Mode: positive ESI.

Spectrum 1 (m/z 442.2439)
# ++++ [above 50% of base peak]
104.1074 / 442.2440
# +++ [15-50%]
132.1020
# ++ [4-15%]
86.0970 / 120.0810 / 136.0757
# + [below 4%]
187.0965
Low-mass fragments fit 136.0757 C8H10NO+, 132.1020 C6H14NO2+, 104.1074 C5H14NO+, 86.0970 C5H12N+. Formula candidates: C22H36NO8+ 0.51. It comes off at 311 s.

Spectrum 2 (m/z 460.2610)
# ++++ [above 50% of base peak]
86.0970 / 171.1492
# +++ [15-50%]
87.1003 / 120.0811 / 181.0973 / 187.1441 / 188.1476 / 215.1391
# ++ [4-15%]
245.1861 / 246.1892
Low-mass fragments fit 171.1492 C9H19N2O+. It comes off at 315 s.

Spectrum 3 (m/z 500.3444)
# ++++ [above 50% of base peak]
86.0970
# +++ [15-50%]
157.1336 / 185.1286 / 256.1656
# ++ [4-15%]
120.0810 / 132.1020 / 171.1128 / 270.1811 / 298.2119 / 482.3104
C24H46N5O6+; most likely C24H45N5O6 as [M+H]+. No structure assigned. Confidence 0.76. It comes off at 319 s.
Assigned peaks: 86.0970: C5H12N+; 132.1020: C6H14NO2+; 157.1336: C8H17N2O+; 171.1128: C8H15N2O2+; 185.1286: C9H17N2O2+; 256.1656: C12H22N3O3+; 270.1811: C13H24N3O3+; 298.2119: C15H28N3O3+

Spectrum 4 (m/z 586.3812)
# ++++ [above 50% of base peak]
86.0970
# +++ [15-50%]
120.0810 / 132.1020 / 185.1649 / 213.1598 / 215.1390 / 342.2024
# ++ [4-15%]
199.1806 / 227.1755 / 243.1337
C28H52N5O8+; most likely C28H51N5O8 as [M+H]+. No structure assigned. Confidence 0.86. It comes off at 320 s.
Assigned peaks: 86.0970: C5H12N+; 132.1020: C6H14NO2+; 185.1649: C10H21N2O+; 199.1806: C11H23N2O+; 213.1598: C11H21N2O2+; 215.1390: C10H19N2O3+; 227.1755: C12H23N2O2+; 243.1337: C11H19N2O4+; 342.2024: C16H28N3O5+

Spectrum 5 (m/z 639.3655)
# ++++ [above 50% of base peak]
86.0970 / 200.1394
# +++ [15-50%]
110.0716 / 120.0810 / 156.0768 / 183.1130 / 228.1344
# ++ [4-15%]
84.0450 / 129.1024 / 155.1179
Low-mass fragments fit 156.0768 C6H10N3O2+, 155.1179 C8H15N2O+, 129.1024 C6H13N2O+, 110.0716 C5H8N3+. It comes off at 321 s.

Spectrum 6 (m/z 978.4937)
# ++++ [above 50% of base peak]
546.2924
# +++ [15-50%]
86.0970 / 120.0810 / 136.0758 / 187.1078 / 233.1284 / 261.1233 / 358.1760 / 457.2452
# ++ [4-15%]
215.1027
Low-mass fragments fit 136.0758 C8H10NO+. It comes off at 322 s.

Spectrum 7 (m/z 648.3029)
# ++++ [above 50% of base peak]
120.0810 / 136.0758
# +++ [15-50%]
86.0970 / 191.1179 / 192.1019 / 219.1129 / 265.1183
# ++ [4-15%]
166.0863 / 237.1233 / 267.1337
Low-mass fragments fit 166.0863 C9H12NO2+, 136.0758 C8H10NO+. It comes off at 322 s.

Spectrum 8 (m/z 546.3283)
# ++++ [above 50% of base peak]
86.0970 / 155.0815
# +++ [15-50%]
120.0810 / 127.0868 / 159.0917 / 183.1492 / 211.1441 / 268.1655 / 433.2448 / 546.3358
Low-mass fragments fit 159.0917 C10H11N2+, 155.0815 C7H11N2O2+, 127.0868 C6H11N2O+. It comes off at 333 s.

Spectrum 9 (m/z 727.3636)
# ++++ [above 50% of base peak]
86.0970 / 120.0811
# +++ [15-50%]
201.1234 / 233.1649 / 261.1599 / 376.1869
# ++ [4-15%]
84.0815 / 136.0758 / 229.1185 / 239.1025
Tentative composition C36H51N6O10+. A better scan would help confirm this. Confidence 0.76. It comes off at 334 s.
Assigned peaks: 84.0815: C5H10N+; 86.0970: C5H12N+; 136.0758: C8H10NO+; 201.1234: C9H17N2O3+; 229.1185: C10H17N2O4+; 233.1649: C14H21N2O+; 239.1025: C11H15N2O4+; 261.1599: C15H21N2O2+; 376.1869: C19H26N3O5+

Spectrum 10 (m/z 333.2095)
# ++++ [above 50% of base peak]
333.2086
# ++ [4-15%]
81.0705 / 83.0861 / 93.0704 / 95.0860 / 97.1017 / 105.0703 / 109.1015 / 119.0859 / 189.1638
Low-mass fragments fit 119.0859 C9H11+, 109.1015 C8H13+, 105.0703 C8H9+, 97.1017 C7H13+, 95.0860 C7H11+, 93.0704 C7H9+. It comes off at 340 s.

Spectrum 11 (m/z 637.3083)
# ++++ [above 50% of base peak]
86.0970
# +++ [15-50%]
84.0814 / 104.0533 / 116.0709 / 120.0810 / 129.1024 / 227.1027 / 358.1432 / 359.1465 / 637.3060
C30H46N5O8S+; most likely C30H45N5O8S as [M+H]+. No structure assigned. What was isolated is the M+1 isotope of that ion. Confidence 0.88. It comes off at 341 s.

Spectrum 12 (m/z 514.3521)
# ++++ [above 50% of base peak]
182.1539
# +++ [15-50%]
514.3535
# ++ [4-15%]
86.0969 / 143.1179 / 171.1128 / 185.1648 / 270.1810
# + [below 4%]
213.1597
Low-mass fragments fit 143.1179 C7H15N2O+, 86.0969 C5H12N+. It comes off at 344 s.

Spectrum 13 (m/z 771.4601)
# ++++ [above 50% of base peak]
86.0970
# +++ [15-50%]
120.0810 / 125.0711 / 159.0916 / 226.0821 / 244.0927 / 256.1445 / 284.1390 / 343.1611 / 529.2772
Low-mass fragments fit 159.0916 C10H11N2+, 125.0711 C6H9N2O+, 86.0970 C5H12N+. It comes off at 345 s.

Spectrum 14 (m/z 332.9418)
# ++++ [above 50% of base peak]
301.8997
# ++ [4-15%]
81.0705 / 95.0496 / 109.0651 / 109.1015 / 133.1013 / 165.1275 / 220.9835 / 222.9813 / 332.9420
Mass differences fit CH5N to 301.8997. Low-mass fragments fit 109.1015 C8H13+, 109.0651 C7H9O+, 95.0496 C6H7O+. It comes off at 360 s.

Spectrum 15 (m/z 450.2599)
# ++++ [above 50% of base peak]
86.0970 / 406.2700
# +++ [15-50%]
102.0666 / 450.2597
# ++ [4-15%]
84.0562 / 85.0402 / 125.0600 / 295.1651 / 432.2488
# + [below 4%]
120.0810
C23H36N3O6+; most likely C23H35N3O6 as [M+H]+. No structure assigned. Confidence 0.85. It comes off at 362 s.
Assigned peaks: 84.0562: C3H6N3+; 85.0402: C3H5N2O+; 86.0970: C5H12N+; 102.0666: C3H8N3O+; 125.0600: C7H9O2+; 295.1651: C15H23N2O4+; 406.2700: C22H36N3O4+; 432.2488: C23H34N3O5+; 450.2597: precursor

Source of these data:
Species named by the depositors: Lingulodinium
Acquired on: Q Exactive
Setting: coastal pier, red tide bloom
Method: positive mode
Material: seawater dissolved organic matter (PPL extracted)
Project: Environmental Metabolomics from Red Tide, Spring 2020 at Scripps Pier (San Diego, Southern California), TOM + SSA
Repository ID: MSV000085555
